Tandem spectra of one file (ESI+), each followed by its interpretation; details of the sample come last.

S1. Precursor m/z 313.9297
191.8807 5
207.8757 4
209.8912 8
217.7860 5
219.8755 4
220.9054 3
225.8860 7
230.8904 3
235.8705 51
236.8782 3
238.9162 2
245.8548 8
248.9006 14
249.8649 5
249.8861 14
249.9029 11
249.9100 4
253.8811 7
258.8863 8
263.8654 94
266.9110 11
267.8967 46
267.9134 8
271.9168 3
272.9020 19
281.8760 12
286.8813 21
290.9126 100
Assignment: Reads as inorganic or metal-containing ion. RT = 33.0 min

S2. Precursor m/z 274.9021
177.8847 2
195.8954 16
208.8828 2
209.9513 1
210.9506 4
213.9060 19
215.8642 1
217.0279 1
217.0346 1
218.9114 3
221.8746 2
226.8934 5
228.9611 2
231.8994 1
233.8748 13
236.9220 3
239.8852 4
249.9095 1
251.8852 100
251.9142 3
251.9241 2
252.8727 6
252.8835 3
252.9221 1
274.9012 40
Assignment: Reads as inorganic or metal-containing ion. RT = 33.0 min

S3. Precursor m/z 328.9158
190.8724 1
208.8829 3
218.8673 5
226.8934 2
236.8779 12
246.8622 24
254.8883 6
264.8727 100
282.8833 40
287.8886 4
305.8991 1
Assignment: Reads as inorganic or metal-containing ion. RT = 33.0 min

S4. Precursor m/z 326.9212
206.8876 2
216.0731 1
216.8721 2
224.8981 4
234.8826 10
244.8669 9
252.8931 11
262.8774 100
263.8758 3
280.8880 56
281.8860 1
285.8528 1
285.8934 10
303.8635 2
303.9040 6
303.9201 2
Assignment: Reads as inorganic or metal-containing ion. RT = 33.0 min

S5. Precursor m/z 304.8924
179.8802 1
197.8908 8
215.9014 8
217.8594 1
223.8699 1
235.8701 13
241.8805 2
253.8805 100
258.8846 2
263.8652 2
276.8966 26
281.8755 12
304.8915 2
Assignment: Reads as inorganic or metal-containing ion. RT = 33.0 min

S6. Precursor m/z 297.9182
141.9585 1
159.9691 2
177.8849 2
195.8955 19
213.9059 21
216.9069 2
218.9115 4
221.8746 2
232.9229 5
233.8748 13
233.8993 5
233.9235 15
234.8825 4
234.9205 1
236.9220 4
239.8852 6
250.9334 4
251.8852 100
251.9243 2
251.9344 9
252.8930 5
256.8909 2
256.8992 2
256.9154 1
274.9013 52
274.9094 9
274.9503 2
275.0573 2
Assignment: Reads as inorganic or metal-containing ion. RT = 33.0 min

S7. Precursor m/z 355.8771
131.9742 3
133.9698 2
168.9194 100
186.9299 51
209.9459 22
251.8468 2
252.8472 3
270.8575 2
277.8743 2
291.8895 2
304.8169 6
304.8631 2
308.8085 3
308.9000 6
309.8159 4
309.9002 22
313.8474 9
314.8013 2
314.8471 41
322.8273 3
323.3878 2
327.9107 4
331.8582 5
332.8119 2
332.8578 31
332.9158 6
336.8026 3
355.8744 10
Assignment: Reads as inorganic or metal-containing ion. RT = 33.1 min

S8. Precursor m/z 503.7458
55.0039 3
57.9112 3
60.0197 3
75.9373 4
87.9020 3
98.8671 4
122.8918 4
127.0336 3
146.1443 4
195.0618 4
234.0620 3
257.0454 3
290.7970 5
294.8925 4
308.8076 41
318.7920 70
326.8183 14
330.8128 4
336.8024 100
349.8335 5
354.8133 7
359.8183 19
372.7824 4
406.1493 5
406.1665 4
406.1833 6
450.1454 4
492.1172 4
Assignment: Reads as inorganic or metal-containing ion. RT = 33.1 min

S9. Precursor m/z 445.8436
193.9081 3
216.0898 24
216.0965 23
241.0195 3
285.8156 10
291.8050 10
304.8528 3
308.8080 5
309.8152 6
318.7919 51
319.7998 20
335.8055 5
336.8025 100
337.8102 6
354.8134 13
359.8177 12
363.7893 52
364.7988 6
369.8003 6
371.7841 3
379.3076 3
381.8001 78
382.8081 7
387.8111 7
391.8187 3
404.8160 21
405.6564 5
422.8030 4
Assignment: Reads as inorganic or metal-containing ion. RT = 33.1 min

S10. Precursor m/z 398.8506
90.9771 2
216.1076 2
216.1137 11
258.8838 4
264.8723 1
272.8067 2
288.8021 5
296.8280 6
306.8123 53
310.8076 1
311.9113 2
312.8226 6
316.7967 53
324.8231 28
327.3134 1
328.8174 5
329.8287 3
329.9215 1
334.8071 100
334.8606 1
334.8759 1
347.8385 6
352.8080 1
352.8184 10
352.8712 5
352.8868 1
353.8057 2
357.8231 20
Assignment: Reads as inorganic or metal-containing ion. RT = 33.1 min

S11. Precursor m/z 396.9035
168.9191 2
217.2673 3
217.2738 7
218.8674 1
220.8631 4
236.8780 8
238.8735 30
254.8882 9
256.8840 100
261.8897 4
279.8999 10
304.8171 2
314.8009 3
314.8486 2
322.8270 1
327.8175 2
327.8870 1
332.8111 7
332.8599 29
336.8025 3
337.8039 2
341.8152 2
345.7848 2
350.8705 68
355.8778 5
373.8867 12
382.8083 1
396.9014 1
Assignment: Reads as inorganic or metal-containing ion. RT = 33.1 min

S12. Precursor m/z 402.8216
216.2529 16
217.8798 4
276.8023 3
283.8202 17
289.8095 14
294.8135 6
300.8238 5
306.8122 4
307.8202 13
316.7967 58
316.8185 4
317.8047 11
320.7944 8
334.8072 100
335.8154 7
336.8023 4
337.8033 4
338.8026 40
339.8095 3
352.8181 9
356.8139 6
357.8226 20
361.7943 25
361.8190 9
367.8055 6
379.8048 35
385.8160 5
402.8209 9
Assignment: Reads as inorganic or metal-containing ion. RT = 33.1 min

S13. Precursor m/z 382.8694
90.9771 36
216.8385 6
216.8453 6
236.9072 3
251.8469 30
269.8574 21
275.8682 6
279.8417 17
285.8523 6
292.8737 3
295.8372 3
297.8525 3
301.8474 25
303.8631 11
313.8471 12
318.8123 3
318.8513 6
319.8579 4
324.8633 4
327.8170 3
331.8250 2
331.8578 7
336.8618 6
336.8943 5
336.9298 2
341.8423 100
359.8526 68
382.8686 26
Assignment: Reads as inorganic or metal-containing ion. RT = 33.1 min

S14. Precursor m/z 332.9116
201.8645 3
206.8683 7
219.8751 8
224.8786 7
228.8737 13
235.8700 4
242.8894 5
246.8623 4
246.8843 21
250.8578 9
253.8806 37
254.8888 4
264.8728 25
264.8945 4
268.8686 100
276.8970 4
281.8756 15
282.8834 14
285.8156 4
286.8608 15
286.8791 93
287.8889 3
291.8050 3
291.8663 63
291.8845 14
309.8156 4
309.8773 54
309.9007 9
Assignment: Reads as inorganic or metal-containing ion. RT = 33.1 min

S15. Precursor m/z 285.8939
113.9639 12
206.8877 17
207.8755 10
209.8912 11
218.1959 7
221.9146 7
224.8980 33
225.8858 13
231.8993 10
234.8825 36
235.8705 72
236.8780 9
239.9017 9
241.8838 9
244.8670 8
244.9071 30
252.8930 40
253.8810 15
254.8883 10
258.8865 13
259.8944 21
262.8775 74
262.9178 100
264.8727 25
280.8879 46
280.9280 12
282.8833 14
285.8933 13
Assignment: Reads as inorganic or metal-containing ion. RT = 33.1 min

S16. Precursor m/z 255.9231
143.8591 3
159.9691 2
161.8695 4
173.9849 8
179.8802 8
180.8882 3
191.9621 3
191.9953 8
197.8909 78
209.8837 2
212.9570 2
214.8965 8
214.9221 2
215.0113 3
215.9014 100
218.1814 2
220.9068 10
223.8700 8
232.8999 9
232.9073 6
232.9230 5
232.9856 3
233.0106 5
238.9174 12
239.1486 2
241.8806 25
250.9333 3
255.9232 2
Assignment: Reads as inorganic or metal-containing ion. RT = 33.1 min

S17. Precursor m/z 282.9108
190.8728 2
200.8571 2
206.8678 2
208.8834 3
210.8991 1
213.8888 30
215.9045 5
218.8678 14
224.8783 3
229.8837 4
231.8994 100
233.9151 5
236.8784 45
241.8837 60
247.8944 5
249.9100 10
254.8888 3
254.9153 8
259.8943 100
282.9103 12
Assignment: Reads as inorganic or metal-containing ion. RT = 33.1 min

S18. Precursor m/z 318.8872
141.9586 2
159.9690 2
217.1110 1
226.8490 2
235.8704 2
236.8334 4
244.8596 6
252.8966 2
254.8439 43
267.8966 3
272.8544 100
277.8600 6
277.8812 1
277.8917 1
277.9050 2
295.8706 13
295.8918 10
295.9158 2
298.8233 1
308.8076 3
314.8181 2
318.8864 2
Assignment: Reads as inorganic or metal-containing ion. RT = 33.1 min

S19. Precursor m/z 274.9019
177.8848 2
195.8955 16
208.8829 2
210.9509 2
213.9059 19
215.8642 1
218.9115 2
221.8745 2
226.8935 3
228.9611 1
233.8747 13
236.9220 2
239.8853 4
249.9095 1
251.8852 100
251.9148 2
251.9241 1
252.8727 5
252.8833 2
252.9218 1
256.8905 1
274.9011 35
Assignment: Reads as inorganic or metal-containing ion. RT = 33.1 min

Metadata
Species: Euploea core
Acquired on: Q Exactive
Study design: Untargeted metabolomics of a gut segment (midgut, MG1) from the butterfly Euploea core.
Data set: Euploeacore ECMG1gutsegment untargeted mzxml
Keywords: euploea core
MassIVE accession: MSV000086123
